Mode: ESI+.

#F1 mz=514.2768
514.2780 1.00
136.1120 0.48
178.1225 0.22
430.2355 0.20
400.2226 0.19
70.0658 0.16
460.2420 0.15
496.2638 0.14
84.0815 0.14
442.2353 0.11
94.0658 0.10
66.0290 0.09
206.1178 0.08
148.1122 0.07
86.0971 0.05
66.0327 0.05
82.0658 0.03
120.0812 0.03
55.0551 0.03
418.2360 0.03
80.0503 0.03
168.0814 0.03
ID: Low-mass fragments fit 168.0814 C12H10N+, 148.1122 C10H14N+, 136.1120 C9H14N+, 120.0812 C8H10N+, 94.0658 C6H8N+, 86.0971 C5H12N+, 84.0815 C5H10N+, 82.0658 C5H8N+. RT 2.3 min.

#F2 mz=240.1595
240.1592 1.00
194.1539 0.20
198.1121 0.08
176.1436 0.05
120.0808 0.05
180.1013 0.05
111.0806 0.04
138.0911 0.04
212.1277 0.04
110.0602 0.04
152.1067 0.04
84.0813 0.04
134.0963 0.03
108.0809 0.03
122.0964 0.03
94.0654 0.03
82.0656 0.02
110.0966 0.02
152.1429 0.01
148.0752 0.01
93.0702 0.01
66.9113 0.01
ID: Low-mass fragments fit 122.0964 C8H12N+, 120.0808 C8H10N+, 111.0806 C7H11O+, 110.0966 C7H12N+, 110.0602 C6H8NO+, 108.0809 C7H10N+, 94.0654 C6H8N+, 93.0702 C7H9+, 84.0813 C5H10N+, 82.0656 C5H8N+. RT 2.3 min.

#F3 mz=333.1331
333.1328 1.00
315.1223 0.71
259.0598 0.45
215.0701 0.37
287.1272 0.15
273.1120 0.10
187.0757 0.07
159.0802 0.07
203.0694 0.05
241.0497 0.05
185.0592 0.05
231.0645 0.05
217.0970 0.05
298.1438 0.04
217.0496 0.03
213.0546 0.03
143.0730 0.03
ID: Unknown. RT 2.3 min.

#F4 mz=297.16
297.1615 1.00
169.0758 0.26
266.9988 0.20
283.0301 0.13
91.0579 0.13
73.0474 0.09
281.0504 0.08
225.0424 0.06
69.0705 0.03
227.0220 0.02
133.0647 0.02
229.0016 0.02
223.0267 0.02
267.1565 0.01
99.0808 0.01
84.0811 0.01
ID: Reads as calcium adduct ion (CaC12H25N4O2+). Confidence 0.88. RT 2.3 min.

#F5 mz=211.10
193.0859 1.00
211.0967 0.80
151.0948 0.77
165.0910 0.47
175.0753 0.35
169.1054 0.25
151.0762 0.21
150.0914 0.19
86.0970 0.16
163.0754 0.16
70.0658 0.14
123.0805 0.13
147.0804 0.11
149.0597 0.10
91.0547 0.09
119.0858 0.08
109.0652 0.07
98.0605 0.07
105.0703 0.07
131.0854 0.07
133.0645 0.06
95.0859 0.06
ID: Low-mass fragments fit 131.0854 C10H11+, 119.0858 C9H11+, 105.0703 C8H9+, 95.0859 C7H11+, 91.0547 C7H7+. RT 2.3 min.

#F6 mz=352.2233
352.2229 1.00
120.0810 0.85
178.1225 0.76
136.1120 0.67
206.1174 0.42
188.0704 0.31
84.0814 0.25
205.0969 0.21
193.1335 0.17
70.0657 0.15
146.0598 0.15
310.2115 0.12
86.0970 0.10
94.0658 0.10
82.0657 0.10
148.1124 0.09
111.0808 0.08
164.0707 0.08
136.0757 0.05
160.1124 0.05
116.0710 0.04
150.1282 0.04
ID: Low-mass fragments fit 160.1124 C11H14N+, 148.1124 C10H14N+, 136.1120 C9H14N+, 136.0757 C8H10NO+, 120.0810 C8H10N+, 116.0710 C5H10NO2+, 111.0808 C7H11O+, 94.0658 C6H8N+, 86.0970 C5H12N+, 84.0814 C5H10N+, 82.0657 C5H8N+, 70.0657 C4H8N+. RT 2.3 min.

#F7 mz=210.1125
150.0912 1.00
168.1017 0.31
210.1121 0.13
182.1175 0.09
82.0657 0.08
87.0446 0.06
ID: Low-mass fragments fit 150.0912 C9H12NO+, 87.0446 C4H7O2+, 82.0657 C5H8N+. RT 2.3 min.

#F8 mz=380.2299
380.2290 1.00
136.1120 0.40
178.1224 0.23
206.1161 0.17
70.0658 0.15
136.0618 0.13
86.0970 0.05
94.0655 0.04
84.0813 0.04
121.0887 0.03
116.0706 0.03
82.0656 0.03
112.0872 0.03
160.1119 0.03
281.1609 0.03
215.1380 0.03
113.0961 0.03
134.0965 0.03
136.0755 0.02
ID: Low-mass fragments fit 136.1120 C9H14N+, 136.0618 C5H6N5+, 134.0965 C9H12N+, 116.0706 C5H10NO2+, 113.0961 C7H13O+, 112.0872 C5H10N3+, 94.0655 C6H8N+, 86.0970 C5H12N+, 84.0813 C5H10N+, 82.0656 C5H8N+. RT 2.3 min.

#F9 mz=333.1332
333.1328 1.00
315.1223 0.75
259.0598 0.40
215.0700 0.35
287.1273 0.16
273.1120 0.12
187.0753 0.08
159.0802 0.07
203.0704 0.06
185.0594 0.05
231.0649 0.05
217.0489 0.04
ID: Unknown. RT 2.3 min.

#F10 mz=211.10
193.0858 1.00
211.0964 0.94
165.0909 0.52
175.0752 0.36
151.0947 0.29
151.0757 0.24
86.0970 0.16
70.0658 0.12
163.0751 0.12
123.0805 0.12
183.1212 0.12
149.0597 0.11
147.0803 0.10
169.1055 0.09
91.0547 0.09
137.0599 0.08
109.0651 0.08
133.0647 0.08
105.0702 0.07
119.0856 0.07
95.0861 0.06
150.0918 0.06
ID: Low-mass fragments fit 119.0856 C9H11+, 105.0702 C8H9+, 95.0861 C7H11+, 91.0547 C7H7+. RT 2.3 min.

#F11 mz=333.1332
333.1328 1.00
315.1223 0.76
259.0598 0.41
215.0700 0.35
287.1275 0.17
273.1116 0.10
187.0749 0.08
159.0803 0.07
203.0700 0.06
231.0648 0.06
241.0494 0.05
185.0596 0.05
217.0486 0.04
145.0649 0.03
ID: Unassigned. RT 2.4 min.

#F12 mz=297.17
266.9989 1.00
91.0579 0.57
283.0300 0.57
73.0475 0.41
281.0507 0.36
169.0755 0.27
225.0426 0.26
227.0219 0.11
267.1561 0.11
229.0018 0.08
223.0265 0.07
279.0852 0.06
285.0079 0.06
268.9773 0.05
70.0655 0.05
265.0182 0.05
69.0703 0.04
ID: Reads as siloxane background ion. Confidence 0.95. RT 2.4 min.

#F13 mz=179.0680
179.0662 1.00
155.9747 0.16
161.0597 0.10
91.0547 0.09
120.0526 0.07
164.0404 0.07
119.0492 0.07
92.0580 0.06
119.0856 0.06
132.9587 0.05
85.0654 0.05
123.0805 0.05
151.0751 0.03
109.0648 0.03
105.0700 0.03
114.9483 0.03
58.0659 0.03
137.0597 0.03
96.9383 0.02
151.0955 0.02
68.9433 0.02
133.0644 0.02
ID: Low-mass fragments fit 123.0805 C8H11O+, 109.0648 C7H9O+, 85.0654 C5H9O+. RT 2.4 min.

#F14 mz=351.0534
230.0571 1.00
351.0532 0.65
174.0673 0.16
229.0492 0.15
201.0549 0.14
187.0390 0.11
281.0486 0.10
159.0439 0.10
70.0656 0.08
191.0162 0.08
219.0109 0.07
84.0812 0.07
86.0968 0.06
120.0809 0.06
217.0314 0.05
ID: Low-mass fragments fit 120.0809 C8H10N+, 86.0968 C5H12N+, 84.0812 C5H10N+, 70.0656 C4H8N+. RT 2.4 min.

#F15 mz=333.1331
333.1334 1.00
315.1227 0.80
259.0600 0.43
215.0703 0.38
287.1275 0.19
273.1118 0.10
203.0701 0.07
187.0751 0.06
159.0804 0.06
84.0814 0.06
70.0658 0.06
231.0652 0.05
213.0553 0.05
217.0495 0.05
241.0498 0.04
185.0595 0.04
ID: Low-mass fragments fit 159.0804 C11H11O+, 84.0814 C5H10N+. RT 2.4 min.

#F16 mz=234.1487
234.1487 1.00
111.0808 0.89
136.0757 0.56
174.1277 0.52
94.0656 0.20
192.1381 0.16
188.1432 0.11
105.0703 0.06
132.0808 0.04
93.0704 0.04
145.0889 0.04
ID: Low-mass fragments fit 174.1277 C12H16N+, 136.0757 C8H10NO+, 111.0808 C7H11O+, 105.0703 C8H9+, 94.0656 C6H8N+. RT 2.4 min.

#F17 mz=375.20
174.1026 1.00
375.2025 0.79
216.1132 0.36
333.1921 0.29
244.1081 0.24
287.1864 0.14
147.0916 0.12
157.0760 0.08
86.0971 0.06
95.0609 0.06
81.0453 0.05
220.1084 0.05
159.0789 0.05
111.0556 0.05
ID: Low-mass fragments fit 174.1026 C10H12N3+, 157.0760 C10H9N2+, 147.0916 C9H11N2+, 95.0609 C5H7N2+, 86.0971 C5H12N+, 81.0453 C4H5N2+. RT 2.4 min.

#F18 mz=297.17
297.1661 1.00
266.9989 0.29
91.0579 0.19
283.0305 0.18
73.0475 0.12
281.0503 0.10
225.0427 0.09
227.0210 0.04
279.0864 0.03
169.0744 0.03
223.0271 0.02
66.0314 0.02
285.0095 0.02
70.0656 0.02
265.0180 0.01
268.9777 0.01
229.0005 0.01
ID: Reads as siloxane background ion. Confidence 0.95. RT 2.4 min.

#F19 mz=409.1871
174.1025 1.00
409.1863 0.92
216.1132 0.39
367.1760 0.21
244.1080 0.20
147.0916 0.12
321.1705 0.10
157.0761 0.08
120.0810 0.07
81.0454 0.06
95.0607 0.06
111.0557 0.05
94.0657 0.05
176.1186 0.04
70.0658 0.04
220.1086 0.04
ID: Low-mass fragments fit 174.1025 C10H12N3+, 157.0761 C10H9N2+, 147.0916 C9H11N2+, 120.0810 C8H10N+, 111.0557 C5H7N2O+, 95.0607 C5H7N2+, 81.0454 C4H5N2+. RT 2.4 min.

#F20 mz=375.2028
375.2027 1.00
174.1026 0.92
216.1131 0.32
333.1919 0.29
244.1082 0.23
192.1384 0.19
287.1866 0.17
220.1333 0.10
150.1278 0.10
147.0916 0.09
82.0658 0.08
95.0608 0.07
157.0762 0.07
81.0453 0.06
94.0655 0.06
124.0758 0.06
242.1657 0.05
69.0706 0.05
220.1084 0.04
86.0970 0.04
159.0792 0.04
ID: Low-mass fragments fit 174.1026 C10H12N3+, 157.0762 C10H9N2+, 150.1278 C10H16N+, 124.0758 C7H10NO+, 95.0608 C5H7N2+, 94.0655 C6H8N+, 82.0658 C5H8N+, 81.0453 C4H5N2+. RT 2.5 min.

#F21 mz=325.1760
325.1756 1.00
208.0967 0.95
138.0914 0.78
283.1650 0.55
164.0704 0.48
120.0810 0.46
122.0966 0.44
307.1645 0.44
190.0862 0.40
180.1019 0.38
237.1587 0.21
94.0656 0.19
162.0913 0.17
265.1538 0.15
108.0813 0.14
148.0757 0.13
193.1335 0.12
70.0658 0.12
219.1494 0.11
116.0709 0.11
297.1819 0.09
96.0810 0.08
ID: Low-mass fragments fit 148.0757 C9H10NO+, 138.0914 C8H12NO+, 122.0966 C8H12N+, 120.0810 C8H10N+, 116.0709 C5H10NO2+, 108.0813 C7H10N+, 96.0810 C6H10N+, 94.0656 C6H8N+, 70.0658 C4H8N+. RT 2.5 min.

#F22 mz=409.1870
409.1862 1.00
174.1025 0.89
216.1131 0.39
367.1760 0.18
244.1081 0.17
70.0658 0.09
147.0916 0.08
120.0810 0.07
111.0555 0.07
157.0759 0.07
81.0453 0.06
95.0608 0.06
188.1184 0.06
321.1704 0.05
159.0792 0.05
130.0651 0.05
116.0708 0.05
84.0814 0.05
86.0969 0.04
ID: Low-mass fragments fit 174.1025 C10H12N3+, 147.0916 C9H11N2+, 130.0651 C9H8N+, 120.0810 C8H10N+, 116.0708 C5H10NO2+, 111.0555 C5H7N2O+, 95.0608 C5H7N2+, 84.0814 C5H10N+, 81.0453 C4H5N2+. RT 2.5 min.

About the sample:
Sample origin: Nigrospora oryzae
Acquired on: Q Exactive Plus
Preparation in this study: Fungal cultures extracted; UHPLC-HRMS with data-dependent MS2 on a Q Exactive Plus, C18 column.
Method: UHPLC-HRMS ddMS2 C18 Q Exactive Plus
Project: environmental fungi dataset 01
